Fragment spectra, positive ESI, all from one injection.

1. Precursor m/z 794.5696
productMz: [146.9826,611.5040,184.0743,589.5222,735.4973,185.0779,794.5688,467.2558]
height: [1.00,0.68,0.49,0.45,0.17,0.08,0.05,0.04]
ion: ["C2H5NaO4P+",null,null,"C38H69O4+","C40H73NaO8P+ (C3H9N lost)",null,"C43H82NNaO8P+ (precursor)","C23H41NaO6P+"]
-> Best ion formula, uncertain: C43H82NNaO8P+. Estimated probability 0.67. Retention time: 19.9 min.

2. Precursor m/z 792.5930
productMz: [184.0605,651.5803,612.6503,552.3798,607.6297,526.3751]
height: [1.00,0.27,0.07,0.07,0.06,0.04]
ion: ["C8H10NO4+",null,null,null,null,null]
-> Best ion formula, uncertain: C46H83NO7P+. A better scan would help confirm this. Estimated probability 0.85. Retention time: 19.9 min.

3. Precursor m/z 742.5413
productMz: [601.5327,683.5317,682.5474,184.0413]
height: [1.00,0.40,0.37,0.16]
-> Best ion formula, uncertain: C41H77NO8P+. A better scan would help confirm this. Retention time: 20.0 min.

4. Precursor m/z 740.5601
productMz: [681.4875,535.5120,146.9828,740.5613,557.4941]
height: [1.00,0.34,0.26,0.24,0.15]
ion: ["C37H71NaO7P+ (C3H9N lost)","C35H67O3+","C2H5NaO4P+","C40H80NNaO7P+ (precursor)","C35H66NaO3+"]
-> Tentatively the lipid PC O-32:1 (C40H80NO7P, [M+Na]+). Estimated probability 0.55. Retention time: 20.2 min.

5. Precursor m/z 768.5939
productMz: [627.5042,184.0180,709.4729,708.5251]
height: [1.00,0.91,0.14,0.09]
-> Best ion formula, uncertain: C44H83NO7P+. Much of the strong signal is not assigned to this ion. Retention time: 20.2 min.

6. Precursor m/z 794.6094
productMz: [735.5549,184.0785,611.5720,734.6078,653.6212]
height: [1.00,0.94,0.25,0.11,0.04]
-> Best ion formula, uncertain: C46H85NO7P+. Retention time: 20.3 min.

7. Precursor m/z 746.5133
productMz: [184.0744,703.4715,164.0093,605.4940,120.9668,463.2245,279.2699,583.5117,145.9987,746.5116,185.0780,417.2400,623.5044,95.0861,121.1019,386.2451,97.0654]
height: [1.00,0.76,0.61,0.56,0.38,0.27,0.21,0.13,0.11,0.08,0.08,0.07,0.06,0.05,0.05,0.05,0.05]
ion: [null,"C39H69NaO7P+ (C2H5N lost)","C2H8NNaO4P+",null,null,"C23H37NaO6P+","C19H35O+","C39H67O3+","C2H6NNaO3P+","C41H74NNaO7P+ (precursor)",null,"C19H39NaO6P+",null,"C7H11+","C9H13+","C18H38NNaO4P+","C6H9O+"]
-> Best ion formula, uncertain: C41H74NNaO7P+. Likely class: Glycerophospholipids. A better scan would help confirm this. Estimated probability 0.71. Retention time: 20.3 min.

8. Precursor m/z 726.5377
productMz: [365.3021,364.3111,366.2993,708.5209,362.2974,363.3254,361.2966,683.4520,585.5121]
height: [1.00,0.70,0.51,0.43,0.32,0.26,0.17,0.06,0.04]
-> Best ion formula, uncertain: C41H75NO7P+. The selected precursor is its M+2 isotope peak. Retention time: 20.4 min.

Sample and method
Organism or sample type: Homo sapiens
MS platform: LTQ Orbitrap Velos
Time: 48 h
Strain: HEK293T
Treatment: viral protein NSP11 plasmid
Material: cells
Dataset: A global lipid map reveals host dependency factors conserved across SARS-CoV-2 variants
